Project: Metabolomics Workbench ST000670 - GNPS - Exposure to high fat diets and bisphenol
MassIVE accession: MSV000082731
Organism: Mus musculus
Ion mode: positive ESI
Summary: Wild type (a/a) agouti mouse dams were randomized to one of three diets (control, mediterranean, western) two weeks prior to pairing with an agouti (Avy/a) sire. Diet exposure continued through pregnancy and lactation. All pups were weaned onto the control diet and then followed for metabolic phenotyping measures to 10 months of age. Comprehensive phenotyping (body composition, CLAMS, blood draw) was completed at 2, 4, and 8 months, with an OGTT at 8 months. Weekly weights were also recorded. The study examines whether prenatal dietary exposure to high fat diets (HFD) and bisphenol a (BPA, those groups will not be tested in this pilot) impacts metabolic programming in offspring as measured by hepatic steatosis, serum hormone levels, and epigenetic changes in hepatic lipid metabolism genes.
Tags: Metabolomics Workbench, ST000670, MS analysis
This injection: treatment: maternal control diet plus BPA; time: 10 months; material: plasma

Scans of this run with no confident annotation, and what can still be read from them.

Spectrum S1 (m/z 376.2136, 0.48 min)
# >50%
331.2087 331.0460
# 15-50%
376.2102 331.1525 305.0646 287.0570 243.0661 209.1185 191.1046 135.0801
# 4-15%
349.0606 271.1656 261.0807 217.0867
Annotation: Composition C21H30NO5+; not identified further. A better scan would help confirm this. Some main peaks are unassigned, so the spectrum may be mixed.

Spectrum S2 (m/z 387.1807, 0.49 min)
# >50%
387.1810 [C22H27O6+ precursor] 105.0701 [C8H9+]
# 15-50%
331.2101 331.0438
# 4-15%
376.2068 331.1489 305.0717 267.1224 [C14H19O5+ (C8H8O lost)] 243.0644 [C14H11O4+ (C8H16O2 lost)] 223.0041 209.1174 [C12H17O3+ (C10H10O3 lost)] 191.1061 [C12H15O2+ (C10H12O4 lost)] 135.0787 121.0650 [C8H9O+]
Annotation: Likely formula C22H26O6 ([M+H]+, ion C22H27O6+). Estimated probability 0.74.
Chance of each structure for C22H26O6 [M+H]+: Cc1ccc(C2OC3COC(c4ccc(C)cc4)OC3C(C(O)CO)O2)cc1 (0.43); Cc1ccc(C2OC3COC(c4ccccc4C)OC3C(C(O)CO)O2)cc1 (0.10); Cc1cccc(C2OC3COC(c4cccc(C)c4)OC3C(C(O)CO)O2)c1 (0.08); none of these (0.39)

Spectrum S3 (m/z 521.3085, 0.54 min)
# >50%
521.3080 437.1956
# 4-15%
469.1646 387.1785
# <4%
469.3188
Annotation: Ion formula probably C24H50KO9+. Another ion of the same compound would help confirm this. Some main peaks are unassigned, so the spectrum may be mixed.

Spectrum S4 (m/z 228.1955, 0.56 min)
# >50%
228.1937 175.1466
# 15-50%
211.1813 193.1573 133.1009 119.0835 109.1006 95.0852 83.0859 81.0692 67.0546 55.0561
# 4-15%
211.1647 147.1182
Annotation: Precursor loses H2O + NH3 to 193.1573. Small ions: 95.0852 C7H11+, 83.0859 C6H11+, 67.0546 C5H7+.

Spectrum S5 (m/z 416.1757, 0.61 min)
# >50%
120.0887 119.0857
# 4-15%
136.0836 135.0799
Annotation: Small ions: 119.0857 C9H11+.

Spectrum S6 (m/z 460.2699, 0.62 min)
# >50%
460.2686 [C26H38NO6+ precursor] 415.2110 [C24H31O6+ (C2H7N lost)] 119.0852 [C9H11+]
# 4-15%
281.1367 [C15H21O5+ (C11H17NO lost)] 135.0800 [C9H11O+]
# <4%
417.2154 416.2147
Annotation: Ion formula probably C26H38NO6+. Estimated probability 0.59.

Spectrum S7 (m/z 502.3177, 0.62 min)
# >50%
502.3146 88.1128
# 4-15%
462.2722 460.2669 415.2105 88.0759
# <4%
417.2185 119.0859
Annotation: Formula candidates: C29H44NO6+ (83% of fragment height). Under C29H44NO6+: peaks explained: 460.2669 C26H38NO6+, 415.2105 C24H31O6+, 88.1128 C5H14N+, 88.0759 C4H10NO+.

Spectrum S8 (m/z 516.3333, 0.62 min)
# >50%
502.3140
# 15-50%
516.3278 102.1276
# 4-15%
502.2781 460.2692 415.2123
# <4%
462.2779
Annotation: Formula candidates: C30H46NO6+ (80% of fragment height). Small ions: 102.1276 C6H16N+.
